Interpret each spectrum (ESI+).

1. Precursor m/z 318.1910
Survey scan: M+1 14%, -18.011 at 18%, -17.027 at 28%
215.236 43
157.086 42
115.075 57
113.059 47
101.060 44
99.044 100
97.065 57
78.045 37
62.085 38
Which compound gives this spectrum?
Ion C15H28NO6+, likely [M+NH4]+ of C15H24O6; structure open. tR 656 s. CE 30.
Peaks: 157.086 C8H13O3+ (loss of C7H15NO3) | 115.075 C6H11O2+ | 113.059 C6H9O2+ | 101.060 C5H9O2+ | 99.044 C5H7O2+ | 97.065 C6H9O+ | 78.045 C6H6+•

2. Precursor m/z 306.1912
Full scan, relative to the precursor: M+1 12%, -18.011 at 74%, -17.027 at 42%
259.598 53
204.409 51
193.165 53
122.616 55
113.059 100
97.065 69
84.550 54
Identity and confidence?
Best ion formula, uncertain: C14H28NO6+. This ion alone may not settle the call. tR 656 s. CE 30.

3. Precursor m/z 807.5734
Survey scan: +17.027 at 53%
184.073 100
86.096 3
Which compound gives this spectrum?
Likely the lipid PC 38:6 (C46H80NO8P, [M+H]+). What was isolated is the M+1 isotope of that ion. tR 656 s. CE 30.

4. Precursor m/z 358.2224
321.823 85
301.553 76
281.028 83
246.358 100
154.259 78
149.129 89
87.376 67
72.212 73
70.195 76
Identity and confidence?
Best ion formula, uncertain: C18H32NO6+. This ion alone may not settle the call. Much of the strong signal is not assigned to this ion. The spectrum may be mixed. tR 656 s. CE 30.

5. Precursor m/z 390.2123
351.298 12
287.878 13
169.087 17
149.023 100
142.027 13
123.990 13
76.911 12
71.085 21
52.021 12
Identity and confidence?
Best ion formula, uncertain: C18H32NO8+. A better scan would help confirm this. The spectrum may be mixed. tR 656 s. CE 30.
Peaks: 169.087 C9H13O3+ | 149.023 C8H5O3+ | 71.085 C5H11+

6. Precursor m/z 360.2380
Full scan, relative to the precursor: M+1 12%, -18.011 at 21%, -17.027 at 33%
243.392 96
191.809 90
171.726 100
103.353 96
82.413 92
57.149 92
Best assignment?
Best ion formula, uncertain: C18H34NO6+. This ion alone may not settle the call. Much of the strong signal is not assigned to this ion. tR 656 s. CE 30.

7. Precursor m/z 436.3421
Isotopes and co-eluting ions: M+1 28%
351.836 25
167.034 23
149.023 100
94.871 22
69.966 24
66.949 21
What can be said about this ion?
Best ion formula, uncertain: C26H46NO4+. tR 656 s. CE 30.
Peaks: 167.034 C8H7O4+ | 149.023 C8H5O3+
Ranked candidates for C26H42O4 [M+NH4]+: 0.11 Dinonyl phthalate, CCCCCCCCCOC(=O)c1ccccc1C(=O)OCCCCCCCCC | 0.06 bis(2-ethylheptyl) benzene-1,2-dicarboxylate, CCCCCC(CC)COC(=O)c1ccccc1C(=O)OCC(CC)CCCCC | 0.04 Octyl decyl phthalate, CCCCCCCCCCOC(=O)c1ccccc1C(=O)OCCCCCCCC | 0.04 2-octadecoxycarbonylbenzoic acid, CCCCCCCCCCCCCCCCCCOC(=O)c1ccccc1C(=O)O | 0.75 not listed

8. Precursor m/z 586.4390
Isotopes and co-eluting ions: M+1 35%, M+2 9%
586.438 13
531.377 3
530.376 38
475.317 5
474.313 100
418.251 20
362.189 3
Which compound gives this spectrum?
Ion C36H61NO3P+, likely [M+H]+ of C36H60NO3P; structure open. Likely class: Benzene and substituted derivatives. tR 656 s. CE 30.
Peaks: 586.438 C36H61NO3P+ (precursor) | 530.376 C32H53NO3P+ (loss of C4H8) | 474.313 C28H45NO3P+ (loss of C8H16)
Ranked candidates for C36H60NO3P [M+H]+: 0.11 CCCCN(CCCC)P(=O)(Oc1ccc(C(C)(C)C)cc1C(C)(C)C)Oc1ccc(C(C)(C)C)cc1C(C)(C)C (in silico) | 0.03 CC(C)(C)c1cc(C(C)(C)C)c(OP(N)(=O)Oc2c(C(C)(C)C)cc(C(C)(C)C)cc2C(C)(C)C)c(C(C)(C)C)c1 (in silico) | 0.86 not listed

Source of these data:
Source: Caenorhabditis elegans
Instrument: Thermo Orbitrap ID-X Tribrid
This injection: medium: NGM plates with OP50, 51 mM NaCl; material: whole worms (day 1 adults); method: positive mode lipidomics, C18; time: day 1 adult; genotype: wild type; sample source: C.Elegans tissue
Dataset: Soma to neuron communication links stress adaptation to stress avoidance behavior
